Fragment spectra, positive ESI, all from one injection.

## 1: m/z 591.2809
118.066:14 120.080:16[C8H10N+] 146.060:72[C9H8NO+] 180.138:16[C11H18NO+] 182.079:9[C7H10N4O2+•] 203.082:57[C11H11N2O2+] 204.086:10 208.131:18 236.105:11[C14H12N4+•] 265.083:9[C15H11N3O2+•] 282.109:14 327.134:18[C18H19N2O4+] 327.206:19[C20H27N2O2+] 339.132:10[C19H19N2O4+] 353.183:11[C18H27NO6+•] 384.156:53[C20H22N3O5+] 385.158:14 591.281:100[precursor]
Best ion formula, uncertain: C32H39N4O7+. tR 4.6 min.

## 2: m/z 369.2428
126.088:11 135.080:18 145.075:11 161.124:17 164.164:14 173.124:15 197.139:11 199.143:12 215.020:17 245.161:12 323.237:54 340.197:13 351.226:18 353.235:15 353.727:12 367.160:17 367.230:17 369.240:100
Best ion formula, uncertain: C24H33O3+. tR 4.6 min.

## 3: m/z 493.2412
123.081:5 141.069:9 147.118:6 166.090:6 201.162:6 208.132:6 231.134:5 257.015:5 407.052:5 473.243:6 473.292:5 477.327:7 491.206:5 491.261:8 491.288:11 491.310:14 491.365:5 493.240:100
Best ion formula, uncertain: C24H38NaO9+. This ion alone may not settle the call. tR 4.6 min.

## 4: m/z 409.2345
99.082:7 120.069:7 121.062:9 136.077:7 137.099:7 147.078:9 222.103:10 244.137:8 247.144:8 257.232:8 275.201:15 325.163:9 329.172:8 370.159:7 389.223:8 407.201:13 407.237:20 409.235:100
Best ion formula, uncertain: C24H34NaO4+. tR 4.6 min.

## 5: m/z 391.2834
121.099:8 133.098:7 185.134:10 201.164:14[C15H21+] 215.179:24[C16H23+] 229.154:7 233.188:10 309.260:19 327.268:88[C23H35O+ (loss of CH2O2 + H2O)] 328.275:17[C23H36O+•] 337.253:10[C24H33O+ (loss of 3 H2O)] 355.264:50[C24H35O2+ (loss of 2 H2O)] 356.269:11 373.273:100[C24H37O3+ (loss of H2O)] 374.274:34 389.223:7 389.257:8 391.284:11[precursor]
Tentatively 12-Ketolithocholic acid, CC(CCC(=O)O)C1CCC2C3CCC4CC(O)CCC4(C)C3CC(=O)C12C (C24H38O4, [M+H]+). Class: Steroids and steroid derivatives. tR 4.7 min.
Structure candidates for C24H38O4 [M+H]+, most likely first: 12-Ketolithocholic acid, CC(CCC(=O)O)C1CCC2C3CCC4CC(O)CCC4(C)C3CC(=O)C12C (0.56) | CC(CCC(=O)O)C1CCC2C3CCC4CCCCC4(C)C3C(=O)C(O)C12C (0.07) | 3beta-Hydroxy-11-oxo-5beta-cholan-24-oic Acid, CC(CCC(=O)O)C1CCC2C3CCC4CC(O)CCC4(C)C3C(=O)CC12C (0.04) | 3a,7k-chenodeoxy-cholic-acid, CC(CCC(=O)O)C1CCC2C3C(=O)CC4CC(O)CCC4(C)C3CCC12C (0.04) | 7beta-Hydroxy-12-oxo-5beta-cholan-24-oic Acid, CC(CCC(=O)O)C1CCC2C3C(O)CC4CCCCC4(C)C3CC(=O)C12C (0.04) | other (0.25)

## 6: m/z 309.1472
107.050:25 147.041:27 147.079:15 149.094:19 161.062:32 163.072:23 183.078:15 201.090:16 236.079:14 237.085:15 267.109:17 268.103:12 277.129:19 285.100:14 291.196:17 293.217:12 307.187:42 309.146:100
The ion is C20H21O3+. A better scan would help confirm this. Much of the strong signal is not assigned to this ion. tR 4.7 min.

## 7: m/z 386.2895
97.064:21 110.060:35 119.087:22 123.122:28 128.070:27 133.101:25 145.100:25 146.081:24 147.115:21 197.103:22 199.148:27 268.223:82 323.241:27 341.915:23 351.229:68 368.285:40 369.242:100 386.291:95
The ion is C21H40NO5+. A better scan would help confirm this. Much of the strong signal is not assigned to this ion. tR 4.7 min.

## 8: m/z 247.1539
89.023:100[C3H5O3+] 107.028:6 117.017:9 117.984:4 124.086:4 133.054:5 135.028:17[C4H7O5+] 145.086:12[C7H13O3+] 150.132:6 156.974:4 173.080:21[C8H13O4+ (loss of C4H10O)] 175.033:5 178.042:11 193.047:7 217.117:7 219.064:8 232.908:5 239.088:6
C12H23O5+; most likely C12H22O5 as [M+H]+. No structure assigned. tR 4.7 min.
Structure candidates for C12H22O5 [M+H]+, most likely first: dibutyl (s)-malate, CCCCOC(=O)CC(O)C(=O)OCCCC (0.35) | other (0.65)

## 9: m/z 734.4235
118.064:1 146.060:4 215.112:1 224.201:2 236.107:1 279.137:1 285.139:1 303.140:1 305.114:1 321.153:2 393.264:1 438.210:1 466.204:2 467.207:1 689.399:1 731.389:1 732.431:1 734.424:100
Precursor loses CH3NO to 689.399. tR 4.7 min.

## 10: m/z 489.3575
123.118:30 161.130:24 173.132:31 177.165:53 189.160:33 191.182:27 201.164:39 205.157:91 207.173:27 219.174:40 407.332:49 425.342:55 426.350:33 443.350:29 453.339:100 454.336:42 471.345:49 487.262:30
The ion is C30H49O5+. A better scan would help confirm this. tR 4.7 min.

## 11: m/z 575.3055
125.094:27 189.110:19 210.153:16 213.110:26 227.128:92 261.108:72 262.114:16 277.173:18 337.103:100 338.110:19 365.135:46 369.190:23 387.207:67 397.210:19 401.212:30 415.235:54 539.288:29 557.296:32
Best ion formula, uncertain: C28H47O12+. A better scan would help confirm this. Much of the strong signal is not assigned to this ion. tR 4.7 min.

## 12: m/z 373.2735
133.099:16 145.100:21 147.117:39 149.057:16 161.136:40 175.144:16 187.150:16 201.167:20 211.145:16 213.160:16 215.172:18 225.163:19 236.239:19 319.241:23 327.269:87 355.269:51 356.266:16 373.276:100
Precursor loses 3 H2O to 319.241. Fragments with one fitting formula: 147.117 C11H15+. tR 4.7 min.

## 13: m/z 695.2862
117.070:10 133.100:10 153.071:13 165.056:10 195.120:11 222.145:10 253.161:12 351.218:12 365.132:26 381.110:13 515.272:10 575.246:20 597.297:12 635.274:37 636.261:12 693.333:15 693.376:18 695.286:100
The ion is C32H48NaO15+. A better scan would help confirm this. tR 4.8 min.

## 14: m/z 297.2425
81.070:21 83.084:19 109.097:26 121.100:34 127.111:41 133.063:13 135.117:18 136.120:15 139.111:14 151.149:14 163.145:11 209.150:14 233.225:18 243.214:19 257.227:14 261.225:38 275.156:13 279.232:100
The ion is C18H33O3+. tR 4.8 min.

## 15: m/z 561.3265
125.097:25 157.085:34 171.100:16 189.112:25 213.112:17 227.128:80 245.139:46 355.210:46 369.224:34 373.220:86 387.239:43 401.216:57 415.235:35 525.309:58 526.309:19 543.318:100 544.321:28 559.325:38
Best ion formula, uncertain: C28H49O11+. A better scan would help confirm this. tR 4.8 min.

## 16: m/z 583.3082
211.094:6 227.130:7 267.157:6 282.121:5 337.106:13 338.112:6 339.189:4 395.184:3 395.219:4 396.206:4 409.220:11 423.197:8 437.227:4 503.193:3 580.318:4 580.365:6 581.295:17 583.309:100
Best ion formula, uncertain: C28H48NaO11+. This ion alone may not settle the call. tR 4.8 min.

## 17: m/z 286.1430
113.080:8 115.057:16 127.070:8 133.100:9[C10H13+] 135.045:14[C8H7O2+] 143.049:32[C10H7O+] 153.070:9[C12H9+] 159.045:16 167.107:12[C10H15O2+] 199.061:9 201.054:72[C12H9O3+ (loss of C5H11N)] 202.053:15 235.090:9 242.050:9 254.116:10[C16H16NO2+ (loss of CH4O)] 272.148:9 276.182:10 286.143:100[precursor]
Tentatively Piperine, O=C(C=CC=Cc1ccc2c(c1)OCO2)N1CCCCC1 (C17H19NO3, [M+H]+). Class: Benzodioxoles. tR 4.8 min.
Structure candidates for C17H19NO3 [M+H]+, most likely first: Piperine, O=C(C=CC=Cc1ccc2c(c1)OCO2)N1CCCCC1 (0.58) | other (0.42)

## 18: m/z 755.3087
117.070:7[C9H9+] 133.102:9 334.182:7 337.106:7[C20H17O5+] 365.133:10[C29H17+] 377.228:8[C20H34NaO5+] 397.223:8[C21H33O7+] 441.288:13 443.290:27[C29H40NaO2+] 444.300:7 575.251:12 576.261:8 635.265:16 635.305:11 695.289:26 696.299:15[C34H48O15+•] 697.284:7 755.310:100[precursor]
Best ion formula, uncertain: C34H52NaO17+. tR 4.8 min.

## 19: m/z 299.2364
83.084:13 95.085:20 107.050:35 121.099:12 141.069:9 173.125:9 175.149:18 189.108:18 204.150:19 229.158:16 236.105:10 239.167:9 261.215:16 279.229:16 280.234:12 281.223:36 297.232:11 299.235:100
Best ion formula, uncertain: C21H31O+. tR 4.8 min.

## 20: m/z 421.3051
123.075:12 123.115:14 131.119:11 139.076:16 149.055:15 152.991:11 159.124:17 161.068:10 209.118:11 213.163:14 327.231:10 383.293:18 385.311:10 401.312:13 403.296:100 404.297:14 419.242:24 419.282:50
Best ion formula, uncertain: C24H41N2O4+. A better scan would help confirm this. tR 4.8 min.

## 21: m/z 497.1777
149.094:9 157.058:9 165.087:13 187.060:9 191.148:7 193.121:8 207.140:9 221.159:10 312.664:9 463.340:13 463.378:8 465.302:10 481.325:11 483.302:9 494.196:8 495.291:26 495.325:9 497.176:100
Best ion formula, uncertain: C25H30NaO9+. A better scan would help confirm this. tR 4.8 min.

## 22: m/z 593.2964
118.065:11[C8H8N+] 146.060:62[C9H8NO+] 182.154:26[C11H20NO+] 203.082:68[C11H11N2O2+] 204.086:7 210.149:30[C12H20NO2+] 223.072:9[C10H11N2O4+] 236.106:16[C16H14NO+] 239.099:10 282.112:12[C17H16NO3+] 327.131:14[C15H21NO7+•] 329.222:14[C20H29N2O2+] 355.201:12[C21H27N2O3+] 384.157:49 385.159:12 591.298:9 591.406:7 593.299:100[precursor]
Best ion formula, uncertain: C32H41N4O7+. tR 4.8 min.

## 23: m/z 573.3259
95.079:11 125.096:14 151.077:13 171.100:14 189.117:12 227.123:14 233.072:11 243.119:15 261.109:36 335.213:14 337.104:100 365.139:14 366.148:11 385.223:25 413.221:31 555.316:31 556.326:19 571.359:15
Precursor loses H2O to 555.316. Fragments with one fitting formula: 125.096 C8H13O+. tR 4.9 min.

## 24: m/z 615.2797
175.113:6 198.077:6[C10H11N2NaO+•] 229.144:6 233.174:7 286.148:6 303.126:12[C9H20N4NaO6+] 315.206:6[C19H27N2O2+] 337.104:17 351.214:9 452.213:15[C23H31N3NaO5+] 503.359:8 595.459:6 611.338:9 612.264:7 612.341:9 613.287:16 613.346:17 615.279:100[precursor]
Best ion formula, uncertain: C32H40N4NaO7+. This ion alone may not settle the call. tR 4.9 min.

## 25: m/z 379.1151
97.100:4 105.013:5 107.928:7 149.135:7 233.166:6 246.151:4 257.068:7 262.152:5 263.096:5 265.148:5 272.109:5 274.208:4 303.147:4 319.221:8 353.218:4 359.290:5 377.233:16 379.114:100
Best ion formula, uncertain: C20H20NaO6+. A better scan would help confirm this. tR 4.9 min.

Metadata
Species: Homo sapiens
MS platform: maXis
Material: feces
Project: Danone fermentation study
